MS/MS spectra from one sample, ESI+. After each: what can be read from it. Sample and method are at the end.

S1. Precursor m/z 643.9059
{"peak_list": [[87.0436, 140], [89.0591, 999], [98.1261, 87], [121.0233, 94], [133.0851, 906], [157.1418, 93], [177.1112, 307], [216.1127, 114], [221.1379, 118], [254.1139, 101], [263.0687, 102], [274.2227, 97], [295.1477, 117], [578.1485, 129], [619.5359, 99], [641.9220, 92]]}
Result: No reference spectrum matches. No formula scored well. The spectrum may be mixed. RT 6.8 min. Collision energy 35.

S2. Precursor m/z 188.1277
{"peak_list": [[55.0540, 216, "C4H7+"], [71.0851, 286, "C5H11+"], [74.0232, 999, "C2H4NO2+"], [97.1006, 100, "C7H13+"], [99.0800, 101, "C6H11O+"], [115.1112, 393, "C7H15O+"], [119.9671, 119], [123.9218, 83], [142.1220, 194, "C8H16NO+"], [143.1351, 86], [154.9600, 87], [156.0069, 81]]}
Result: Tentatively 2-amino-4-oxononanoic acid, CCCCCC(=O)CC(N)C(=O)O (C9H17NO3, [M+H]+). Estimated probability 0.67. RT 6.9 min. Collision energy 35.
Ranked candidates for C9H17NO3 [M+H]+: 2-amino-4-oxononanoic acid, CCCCCC(=O)CC(N)C(=O)O 67% | other 33%

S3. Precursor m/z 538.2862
{"peak_list": [[73.0281, 314, "C3H5O2+"], [77.0394, 183], [86.0964, 148, "C5H12N+"], [87.0437, 254, "C4H7O2+"], [89.0592, 931, "C4H9O2+"], [133.0854, 642, "C6H13O3+"], [136.0751, 501, "C8H10NO+"], [165.0534, 196, "C9H9O3+"], [177.1117, 204], [182.0803, 872, "C9H12NO3+"], [223.1069, 216, "C11H15N2O3+"], [226.0430, 181], [269.1123, 999, "C12H17N2O5+"], [283.2814, 207], [312.1545, 355, "C14H22N3O5+"], [330.8435, 258], [362.8303, 169], [427.0495, 165]]}
Result: C25H40N5O8+; most likely C25H36N4O8 as [M+NH4]+. No structure assigned. Estimated probability 0.81. The spectrum may be mixed. RT 6.9 min. Collision energy 35.

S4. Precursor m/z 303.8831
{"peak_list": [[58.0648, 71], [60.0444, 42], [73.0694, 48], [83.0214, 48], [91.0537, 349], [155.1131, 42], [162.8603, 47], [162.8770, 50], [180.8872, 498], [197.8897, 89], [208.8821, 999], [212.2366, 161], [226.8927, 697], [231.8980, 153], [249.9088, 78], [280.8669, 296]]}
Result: Likely inorganic or metal-containing ion. Estimated probability 0.80. RT 6.8 min. Collision energy 35.

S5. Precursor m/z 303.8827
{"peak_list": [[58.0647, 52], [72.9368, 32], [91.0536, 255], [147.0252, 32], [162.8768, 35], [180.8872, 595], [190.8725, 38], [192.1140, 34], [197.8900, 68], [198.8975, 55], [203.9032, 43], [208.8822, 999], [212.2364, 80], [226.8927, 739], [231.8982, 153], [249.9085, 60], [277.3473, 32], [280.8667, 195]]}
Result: Likely inorganic or metal-containing ion. Estimated probability 0.80. RT 6.9 min. Collision energy 35.

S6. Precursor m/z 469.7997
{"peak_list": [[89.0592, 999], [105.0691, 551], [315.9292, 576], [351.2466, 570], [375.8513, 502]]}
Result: Likely inorganic or metal-containing ion. A better scan would help confirm this. Estimated probability 0.78. RT 6.9 min. Collision energy 35.

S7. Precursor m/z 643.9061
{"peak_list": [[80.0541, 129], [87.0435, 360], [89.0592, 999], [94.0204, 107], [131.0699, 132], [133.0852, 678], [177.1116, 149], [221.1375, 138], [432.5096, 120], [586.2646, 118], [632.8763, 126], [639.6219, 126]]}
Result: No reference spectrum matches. No formula scored well. The spectrum may be mixed. RT 6.8 min. Collision energy 35.

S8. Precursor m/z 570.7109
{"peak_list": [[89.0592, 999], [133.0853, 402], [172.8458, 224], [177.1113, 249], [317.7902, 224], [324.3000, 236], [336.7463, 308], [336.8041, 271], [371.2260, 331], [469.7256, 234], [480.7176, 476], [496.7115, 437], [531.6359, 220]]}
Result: Likely inorganic or metal-containing ion. A better scan would help confirm this. Estimated probability 0.78. The spectrum may be mixed. RT 6.8 min. Collision energy 35.

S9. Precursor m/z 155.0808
{"peak_list": [[95.0599, 664, "C5H7N2+"], [109.0756, 510, "C6H9N2+"], [137.0703, 999, "C7H9N2O+"], [138.0903, 245]]}
Result: C7H11N2O2+; most likely C7H10N2O2 as [M+H]+. No structure assigned. Estimated probability 0.90. RT 6.8 min. Collision energy 35.
Ranked candidates for C7H10N2O2 [M+H]+: 3-(1H-imidazol-4-yl)-2-methylpropanoic acid, CC(Cc1c[nH]cn1)C(=O)O 25% | other 75%

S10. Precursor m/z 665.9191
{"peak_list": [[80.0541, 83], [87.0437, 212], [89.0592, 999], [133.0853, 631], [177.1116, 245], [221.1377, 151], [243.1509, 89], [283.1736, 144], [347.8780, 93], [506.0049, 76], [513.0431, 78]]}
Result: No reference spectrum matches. No formula scored well. The spectrum may be mixed. RT 6.8 min. Collision energy 35.

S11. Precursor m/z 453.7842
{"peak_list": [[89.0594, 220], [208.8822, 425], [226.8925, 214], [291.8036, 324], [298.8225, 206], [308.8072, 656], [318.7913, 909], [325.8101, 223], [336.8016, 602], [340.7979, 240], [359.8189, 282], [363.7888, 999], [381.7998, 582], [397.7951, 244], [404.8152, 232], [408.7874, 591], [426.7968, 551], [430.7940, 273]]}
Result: Likely inorganic or metal-containing ion. Estimated probability 0.80. RT 6.9 min. Collision energy 35.

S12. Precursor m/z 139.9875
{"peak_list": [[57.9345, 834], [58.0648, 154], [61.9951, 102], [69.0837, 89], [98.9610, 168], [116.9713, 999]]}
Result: Likely inorganic or metal-containing ion. Estimated probability 0.80. RT 6.9 min. Collision energy 35.

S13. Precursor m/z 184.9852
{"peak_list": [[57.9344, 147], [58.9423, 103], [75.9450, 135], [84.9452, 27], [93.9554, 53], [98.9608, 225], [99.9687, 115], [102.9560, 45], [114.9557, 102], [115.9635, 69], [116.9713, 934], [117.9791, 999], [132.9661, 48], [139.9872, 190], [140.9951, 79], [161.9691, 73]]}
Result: Likely inorganic or metal-containing ion. Estimated probability 0.80. RT 6.9 min. Collision energy 35.

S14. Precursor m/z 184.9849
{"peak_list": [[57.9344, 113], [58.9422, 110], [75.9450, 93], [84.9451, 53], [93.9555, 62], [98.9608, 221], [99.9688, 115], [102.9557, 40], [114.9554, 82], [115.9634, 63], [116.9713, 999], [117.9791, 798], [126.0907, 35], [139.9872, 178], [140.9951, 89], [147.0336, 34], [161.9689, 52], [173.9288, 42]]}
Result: Likely inorganic or metal-containing ion. Estimated probability 0.80. RT 6.8 min. Collision energy 35.

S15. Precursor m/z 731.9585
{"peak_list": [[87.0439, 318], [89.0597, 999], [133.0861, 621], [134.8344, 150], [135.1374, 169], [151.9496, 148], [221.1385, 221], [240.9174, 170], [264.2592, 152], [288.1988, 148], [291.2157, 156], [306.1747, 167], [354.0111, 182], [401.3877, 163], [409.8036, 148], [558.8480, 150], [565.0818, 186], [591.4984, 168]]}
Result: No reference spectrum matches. No formula scored well. The spectrum may be mixed. RT 6.9 min. Collision energy 35.

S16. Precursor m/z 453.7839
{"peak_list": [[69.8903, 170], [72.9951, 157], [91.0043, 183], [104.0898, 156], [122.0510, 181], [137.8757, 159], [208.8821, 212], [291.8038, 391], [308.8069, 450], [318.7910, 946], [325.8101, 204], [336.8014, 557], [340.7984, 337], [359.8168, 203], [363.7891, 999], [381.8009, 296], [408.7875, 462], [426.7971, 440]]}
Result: Likely inorganic or metal-containing ion. Estimated probability 0.80. RT 6.8 min. Collision energy 35.

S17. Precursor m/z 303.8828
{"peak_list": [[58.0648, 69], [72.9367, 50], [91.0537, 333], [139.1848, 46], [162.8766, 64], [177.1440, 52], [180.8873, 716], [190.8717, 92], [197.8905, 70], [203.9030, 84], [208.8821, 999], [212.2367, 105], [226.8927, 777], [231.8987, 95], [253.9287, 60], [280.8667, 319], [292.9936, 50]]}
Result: Likely inorganic or metal-containing ion. Estimated probability 0.80. RT 6.9 min. Collision energy 35.

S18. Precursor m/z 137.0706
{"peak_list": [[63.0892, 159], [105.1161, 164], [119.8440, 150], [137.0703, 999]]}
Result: Best ion formula, uncertain: C7H9N2O+. RT 6.9 min. Collision energy 35.

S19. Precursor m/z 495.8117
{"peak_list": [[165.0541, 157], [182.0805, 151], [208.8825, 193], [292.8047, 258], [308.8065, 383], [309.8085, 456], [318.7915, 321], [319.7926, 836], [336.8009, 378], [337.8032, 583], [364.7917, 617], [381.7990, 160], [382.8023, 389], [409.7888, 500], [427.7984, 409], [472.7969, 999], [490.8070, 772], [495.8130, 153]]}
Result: Likely inorganic or metal-containing ion. Estimated probability 0.80. The spectrum may be mixed. RT 6.9 min. Collision energy 35.

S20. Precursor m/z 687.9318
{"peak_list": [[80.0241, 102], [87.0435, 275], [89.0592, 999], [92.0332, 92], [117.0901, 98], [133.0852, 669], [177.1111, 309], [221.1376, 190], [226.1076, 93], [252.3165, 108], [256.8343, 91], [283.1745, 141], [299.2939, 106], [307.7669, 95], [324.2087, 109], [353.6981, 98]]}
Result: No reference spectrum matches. No formula scored well. The spectrum may be mixed. RT 6.8 min. Collision energy 35.

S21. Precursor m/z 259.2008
{"peak_list": [[69.0694, 152, "C5H9+"], [86.0959, 999, "C5H12N+"], [223.1792, 161, "C13H23N2O+"], [227.1443, 118], [235.7445, 114], [242.1744, 140, "C13H24NO3+"], [259.2005, 731, "C13H27N2O3+ (precursor)"]]}
Result: [M+H]+ of C13H26N2O3; a weak lead is Leu-leu-ome, COC(=O)C(CC(C)C)NC(=O)C(N)CC(C)C or something close to it. Estimated probability 0.63. RT 6.8 min. Collision energy 35.
Ranked candidates for C13H26N2O3 [M+H]+: Leu-leu-ome, COC(=O)C(CC(C)C)NC(=O)C(N)CC(C)C 36% | CCCCC(N)C(=O)NC(CC(C)C)C(=O)OC 7% | NCCCCCNC(=O)CCCCCCC(=O)O (in silico) 3% | other 54%

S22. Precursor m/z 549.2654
{"peak_list": [[73.0281, 75, "C3H5O2+"], [80.0539, 64], [85.1007, 68, "C6H13+"], [86.0960, 71, "C5H12N+"], [87.0438, 110, "C4H7O2+"], [89.0592, 716, "C4H9O2+"], [133.0853, 368, "C6H13O3+"], [136.0751, 999, "C8H10NO+"], [177.1115, 110, "C8H17O4+"], [197.1277, 91, "C10H17N2O2+"], [223.1070, 208, "C11H15N2O3+"], [238.1180, 129, "C11H16N3O3+"], [312.1536, 82, "C14H22N3O5+"], [429.2118, 155, "C22H29N4O5+"], [447.2231, 101], [457.2088, 107], [475.2168, 88, "C23H31N4O7+"], [532.2383, 69, "C25H34N5O8+"]]}
Result: Best ion formula, uncertain: C25H37N6O8+. Estimated probability 0.82. The spectrum may be mixed. RT 6.8 min. Collision energy 35.

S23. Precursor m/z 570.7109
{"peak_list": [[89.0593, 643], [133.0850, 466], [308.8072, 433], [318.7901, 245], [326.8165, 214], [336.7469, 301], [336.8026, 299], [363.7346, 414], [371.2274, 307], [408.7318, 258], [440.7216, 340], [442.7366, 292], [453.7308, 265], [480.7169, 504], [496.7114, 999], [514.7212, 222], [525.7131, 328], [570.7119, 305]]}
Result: Likely inorganic or metal-containing ion. A better scan would help confirm this. Estimated probability 0.78. RT 6.9 min. Collision energy 35.

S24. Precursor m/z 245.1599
{"peak_list": [[58.9489, 26], [59.0668, 29], [70.0650, 22], [72.9314, 25], [85.0392, 999, "C3H5N2O+"], [86.0960, 27], [99.9439, 26], [122.1502, 26], [185.1273, 35], [227.0618, 24], [233.1044, 26], [238.1960, 25]]}
Result: Best ion formula, uncertain: C10H21N4O3+. A better scan would help confirm this. Estimated probability 0.77. RT 6.8 min. Collision energy 35.

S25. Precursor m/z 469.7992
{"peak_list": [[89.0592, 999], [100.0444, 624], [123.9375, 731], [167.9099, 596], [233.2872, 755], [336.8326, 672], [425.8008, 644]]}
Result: Likely inorganic or metal-containing ion. A better scan would help confirm this. Estimated probability 0.78. RT 6.8 min. Collision energy 35.

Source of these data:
Source: Homo sapiens
MS platform: Obitrap ID-X Tribrid
Study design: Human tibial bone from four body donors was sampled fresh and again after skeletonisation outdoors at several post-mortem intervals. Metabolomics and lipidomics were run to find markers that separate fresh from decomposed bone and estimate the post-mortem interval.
Material: tibial bone
Time: 872 days post-mortem
Clinical group: deceased body donor
Decomposition stage: Skeletonised
Method: HILIC, positive ESI, metabolomics
Study: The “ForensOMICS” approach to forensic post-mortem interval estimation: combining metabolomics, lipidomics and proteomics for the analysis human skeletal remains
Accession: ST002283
